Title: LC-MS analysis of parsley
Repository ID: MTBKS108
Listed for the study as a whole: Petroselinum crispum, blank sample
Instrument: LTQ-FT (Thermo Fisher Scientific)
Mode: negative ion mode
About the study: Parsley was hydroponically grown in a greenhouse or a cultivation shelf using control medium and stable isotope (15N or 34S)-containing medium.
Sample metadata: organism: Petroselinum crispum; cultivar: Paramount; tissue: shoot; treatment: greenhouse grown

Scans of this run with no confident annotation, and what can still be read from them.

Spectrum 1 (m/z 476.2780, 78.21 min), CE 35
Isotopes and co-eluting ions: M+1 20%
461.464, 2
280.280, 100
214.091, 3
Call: Composition C23H43NO7P-; not identified further. This scan alone may not settle the call.

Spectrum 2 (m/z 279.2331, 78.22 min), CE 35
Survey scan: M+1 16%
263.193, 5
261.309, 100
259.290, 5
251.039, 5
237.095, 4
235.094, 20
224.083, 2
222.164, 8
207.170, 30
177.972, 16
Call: Ion formula probably C18H31O2-. This scan alone may not settle the call. Some main peaks are unassigned, so the spectrum may be mixed.

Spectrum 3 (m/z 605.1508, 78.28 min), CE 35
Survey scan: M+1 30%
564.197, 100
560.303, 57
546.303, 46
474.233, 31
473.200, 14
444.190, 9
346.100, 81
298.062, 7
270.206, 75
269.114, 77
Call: Ion formula probably C28H29O15-. This scan alone may not settle the call. Some main peaks are unassigned, so the spectrum may be mixed.

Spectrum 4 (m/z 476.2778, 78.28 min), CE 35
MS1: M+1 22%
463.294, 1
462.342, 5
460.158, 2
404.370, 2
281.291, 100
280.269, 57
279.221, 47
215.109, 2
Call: Composition C23H43NO7P-; not identified further. This scan alone may not settle the call.

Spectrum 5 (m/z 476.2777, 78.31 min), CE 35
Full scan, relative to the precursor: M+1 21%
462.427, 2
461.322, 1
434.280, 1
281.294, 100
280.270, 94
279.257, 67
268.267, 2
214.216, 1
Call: Composition C23H43NO7P-; not identified further. This scan alone may not settle the call.

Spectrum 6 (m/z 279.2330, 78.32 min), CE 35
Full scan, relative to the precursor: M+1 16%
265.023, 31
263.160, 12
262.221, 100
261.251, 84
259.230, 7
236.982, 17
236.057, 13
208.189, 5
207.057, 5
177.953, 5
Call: Ion formula probably C18H31O2-. Some main peaks are unassigned, so the spectrum may be mixed.

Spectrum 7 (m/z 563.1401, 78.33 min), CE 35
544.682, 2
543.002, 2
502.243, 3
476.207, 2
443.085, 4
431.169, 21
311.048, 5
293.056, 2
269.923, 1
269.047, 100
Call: C26H27O14-; most likely C26H28O14 as [M-H]-. No structure assigned. The spectrum may be mixed.

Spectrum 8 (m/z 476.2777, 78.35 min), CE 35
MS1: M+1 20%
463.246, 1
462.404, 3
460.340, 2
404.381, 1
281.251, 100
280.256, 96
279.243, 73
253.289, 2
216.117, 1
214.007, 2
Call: Composition C23H43NO7P-; not identified further. This scan alone may not settle the call.

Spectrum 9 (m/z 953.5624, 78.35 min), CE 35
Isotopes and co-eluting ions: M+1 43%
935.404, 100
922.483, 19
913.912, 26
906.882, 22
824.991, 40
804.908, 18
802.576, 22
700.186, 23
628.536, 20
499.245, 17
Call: Ion formula probably C46H87N2O14P2-. This ion alone may not settle the call. Some main peaks are unassigned, so the spectrum may be mixed.

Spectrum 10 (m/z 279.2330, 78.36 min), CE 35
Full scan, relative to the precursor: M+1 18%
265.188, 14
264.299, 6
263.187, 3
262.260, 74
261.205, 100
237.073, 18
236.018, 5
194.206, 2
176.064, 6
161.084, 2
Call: Ion formula probably C18H31O2-. Some main peaks are unassigned, so the spectrum may be mixed.

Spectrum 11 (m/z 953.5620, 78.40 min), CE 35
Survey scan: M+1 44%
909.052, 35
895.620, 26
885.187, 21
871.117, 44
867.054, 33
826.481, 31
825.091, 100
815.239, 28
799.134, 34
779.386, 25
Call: Ion formula probably C46H87N2O14P2-. This ion alone may not settle the call. Some main peaks are unassigned, so the spectrum may be mixed.

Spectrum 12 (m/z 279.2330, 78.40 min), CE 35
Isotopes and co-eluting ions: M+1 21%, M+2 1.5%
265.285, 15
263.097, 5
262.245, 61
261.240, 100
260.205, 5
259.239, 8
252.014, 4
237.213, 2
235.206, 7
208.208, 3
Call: Ion formula probably C18H31O2-. Some main peaks are unassigned, so the spectrum may be mixed.

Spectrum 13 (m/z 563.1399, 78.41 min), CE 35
545.236, 2
527.327, 1
519.404, 2
502.404, 5
443.198, 3
431.134, 18 C22H23O9-
413.111, 2
401.373, 1
311.025, 2
269.045, 100 C15H9O5-
Call: C26H27O14-; most likely C26H28O14 as [M-H]-. No structure assigned. (p = 0.88) The spectrum may be mixed.
Chance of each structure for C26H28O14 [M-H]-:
  Apiin, O=c1cc(-c2ccc(O)cc2)oc2cc(OC3OC(CO)C(O)C(O)C3OC3OCC(O)(CO)C3O)cc(O)c12 (0.29)
  O=c1cc(-c2ccc(O)cc2)oc2cc(OC3OC(CO)C(OC4OCC(O)(CO)C4O)C(O)C3O)cc(O)c12 (0.05)
  O=c1cc(-c2ccc(OC3OC(CO)C(OC4OC(CO)C(O)C4O)C(O)C3O)cc2)oc2cc(O)cc(O)c12 (0.05)
  lucidin 3-O-beta-primveroside, O=C1c2ccccc2C(=O)c2c1cc(OC1OC(COC3OCC(O)C(O)C3O)C(O)C(O)C1O)c(CO)c2O (0.04)
  O=c1cc(-c2ccc(O)cc2)oc2cc(OC3OC(CO)C(O)C(O)C3OC3OCC(O)C(O)C3O)cc(O)c12 (0.04)
  not listed (0.53)

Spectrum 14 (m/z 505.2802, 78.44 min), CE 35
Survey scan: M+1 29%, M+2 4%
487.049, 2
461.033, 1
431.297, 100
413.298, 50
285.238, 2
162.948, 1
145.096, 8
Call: Composition C28H41O8-; not identified further. This scan alone may not settle the call. Some main peaks are unassigned, so the spectrum may be mixed.

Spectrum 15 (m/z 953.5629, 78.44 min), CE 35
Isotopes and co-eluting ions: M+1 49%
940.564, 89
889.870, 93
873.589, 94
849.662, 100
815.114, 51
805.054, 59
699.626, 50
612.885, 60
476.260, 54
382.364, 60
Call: Ion formula probably C46H87N2O14P2-. This ion alone may not settle the call. Some main peaks are unassigned, so the spectrum may be mixed.

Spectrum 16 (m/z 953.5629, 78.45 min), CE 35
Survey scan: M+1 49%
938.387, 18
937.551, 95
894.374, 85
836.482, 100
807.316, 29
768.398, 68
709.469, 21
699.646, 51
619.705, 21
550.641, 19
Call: Ion formula probably C46H87N2O14P2-. This ion alone may not settle the call.

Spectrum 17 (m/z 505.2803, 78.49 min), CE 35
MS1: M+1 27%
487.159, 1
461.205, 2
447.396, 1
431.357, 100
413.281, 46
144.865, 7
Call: Composition C28H41O8-; not identified further. This scan alone may not settle the call. Some main peaks are unassigned, so the spectrum may be mixed.

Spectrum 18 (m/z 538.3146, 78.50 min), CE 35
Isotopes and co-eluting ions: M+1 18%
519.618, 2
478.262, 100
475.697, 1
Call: Ion formula probably C25H49NO9P-. This scan alone may not settle the call.

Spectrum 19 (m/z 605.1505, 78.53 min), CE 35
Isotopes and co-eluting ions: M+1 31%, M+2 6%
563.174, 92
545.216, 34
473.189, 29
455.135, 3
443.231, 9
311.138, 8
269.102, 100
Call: Composition C28H29O15-; not identified further. This scan alone may not settle the call. Some main peaks are unassigned, so the spectrum may be mixed.

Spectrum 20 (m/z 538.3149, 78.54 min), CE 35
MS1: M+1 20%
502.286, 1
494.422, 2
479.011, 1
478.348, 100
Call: Ion formula probably C25H49NO9P-. This scan alone may not settle the call. Some main peaks are unassigned, so the spectrum may be mixed.

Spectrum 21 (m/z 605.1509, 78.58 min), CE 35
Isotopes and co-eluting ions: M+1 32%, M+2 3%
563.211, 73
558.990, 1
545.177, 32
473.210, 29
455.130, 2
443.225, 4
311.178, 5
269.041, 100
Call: Composition C28H29O15-; not identified further. Some main peaks are unassigned, so the spectrum may be mixed.

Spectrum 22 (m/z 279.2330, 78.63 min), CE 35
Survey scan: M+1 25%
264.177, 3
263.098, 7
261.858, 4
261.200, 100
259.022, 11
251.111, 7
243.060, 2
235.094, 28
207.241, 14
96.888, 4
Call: Ion formula probably C18H31O2-. This scan alone may not settle the call. Some main peaks are unassigned, so the spectrum may be mixed.

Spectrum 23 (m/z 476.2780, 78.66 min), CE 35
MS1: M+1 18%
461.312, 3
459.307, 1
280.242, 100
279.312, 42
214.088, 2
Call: Likely the lipid LPE 18:2 (C23H44NO7P, [M-H]-). (p = 0.71)

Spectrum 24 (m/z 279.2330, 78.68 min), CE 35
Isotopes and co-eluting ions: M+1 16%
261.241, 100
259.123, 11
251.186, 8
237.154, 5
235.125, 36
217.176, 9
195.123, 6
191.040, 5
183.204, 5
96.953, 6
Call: Ion formula probably C18H31O2-. May be an in-source fragment. Some main peaks are unassigned, so the spectrum may be mixed.

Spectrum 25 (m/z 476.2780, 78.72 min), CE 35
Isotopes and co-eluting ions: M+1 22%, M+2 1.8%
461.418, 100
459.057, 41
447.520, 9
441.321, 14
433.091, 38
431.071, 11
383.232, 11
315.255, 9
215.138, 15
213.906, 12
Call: Ion formula probably C23H43NO7P-. This scan alone may not settle the call. Some main peaks are unassigned, so the spectrum may be mixed.

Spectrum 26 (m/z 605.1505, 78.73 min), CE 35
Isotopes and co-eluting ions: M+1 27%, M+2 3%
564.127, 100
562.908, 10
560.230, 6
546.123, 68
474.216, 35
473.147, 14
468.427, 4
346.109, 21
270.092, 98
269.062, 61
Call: Ion formula probably C28H29O15-. This scan alone may not settle the call. Some main peaks are unassigned, so the spectrum may be mixed.

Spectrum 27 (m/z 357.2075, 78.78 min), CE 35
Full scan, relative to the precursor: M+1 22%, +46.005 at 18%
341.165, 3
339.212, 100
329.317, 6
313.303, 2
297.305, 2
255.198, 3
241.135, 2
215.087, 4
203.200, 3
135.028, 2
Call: Ion formula probably C22H29O4-. This scan alone may not settle the call. Some main peaks are unassigned, so the spectrum may be mixed.

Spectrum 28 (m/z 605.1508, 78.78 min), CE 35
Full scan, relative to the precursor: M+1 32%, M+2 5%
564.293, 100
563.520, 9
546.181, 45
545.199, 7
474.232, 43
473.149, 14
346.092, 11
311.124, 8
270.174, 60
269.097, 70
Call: Ion formula probably C28H29O15-. This scan alone may not settle the call. Some main peaks are unassigned, so the spectrum may be mixed.

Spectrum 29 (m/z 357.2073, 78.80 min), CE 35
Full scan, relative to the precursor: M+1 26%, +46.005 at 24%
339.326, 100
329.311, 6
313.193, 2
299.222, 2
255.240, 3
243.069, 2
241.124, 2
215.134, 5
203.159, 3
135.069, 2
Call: Ion formula probably C22H29O4-. This scan alone may not settle the call. Some main peaks are unassigned, so the spectrum may be mixed.

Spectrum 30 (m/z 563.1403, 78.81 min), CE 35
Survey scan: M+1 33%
545.164, 1
535.162, 1
516.222, 1
503.253, 2
502.364, 4
443.075, 4
431.138, 20
413.178, 2
311.189, 3
269.066, 100 C12H13O7-
Call: C26H27O14-; most likely C26H28O14 as [M-H]-. No structure assigned. This scan alone may not settle the call. (p = 0.88).
Chance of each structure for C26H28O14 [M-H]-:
  Apiin, O=c1cc(-c2ccc(O)cc2)oc2cc(OC3OC(CO)C(O)C(O)C3OC3OCC(O)(CO)C3O)cc(O)c12 (0.30)
  O=c1cc(-c2ccc(O)cc2)oc2cc(OC3OC(CO)C(OC4OCC(O)(CO)C4O)C(O)C3O)cc(O)c12 (0.04)
  O=c1cc(-c2ccc(OC3OC(CO)C(OC4OC(CO)C(O)C4O)C(O)C3O)cc2)oc2cc(O)cc(O)c12 (0.03)
  lucidin 3-O-beta-primveroside, O=C1c2ccccc2C(=O)c2c1cc(OC1OC(COC3OCC(O)C(O)C3O)C(O)C(O)C1O)c(CO)c2O (0.03)
  O=c1cc(-c2ccc(O)cc2)oc2cc(OC3OC(CO)C(O)C(O)C3OC3OCC(O)C(O)C3O)cc(O)c12 (0.03)
  not listed (0.57)

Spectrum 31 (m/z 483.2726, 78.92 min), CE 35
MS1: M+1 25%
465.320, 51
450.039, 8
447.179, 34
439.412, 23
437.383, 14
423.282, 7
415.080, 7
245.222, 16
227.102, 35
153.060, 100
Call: Ion formula probably C22H44O9P-. This scan alone may not settle the call. Some main peaks are unassigned, so the spectrum may be mixed.

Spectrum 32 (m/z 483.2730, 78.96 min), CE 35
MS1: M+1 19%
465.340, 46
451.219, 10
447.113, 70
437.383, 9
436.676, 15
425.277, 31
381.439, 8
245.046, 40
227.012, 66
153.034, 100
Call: Ion formula probably C22H44O9P-. This scan alone may not settle the call.

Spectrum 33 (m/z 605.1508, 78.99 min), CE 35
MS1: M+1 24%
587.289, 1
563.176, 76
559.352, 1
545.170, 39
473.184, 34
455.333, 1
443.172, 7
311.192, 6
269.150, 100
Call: Ion formula probably C28H29O15-. This scan alone may not settle the call. Some main peaks are unassigned, so the spectrum may be mixed.

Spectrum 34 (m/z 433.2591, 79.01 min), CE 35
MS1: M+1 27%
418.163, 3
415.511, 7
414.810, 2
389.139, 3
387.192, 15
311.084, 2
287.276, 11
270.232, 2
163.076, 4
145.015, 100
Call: Ion formula probably C25H37O6-.
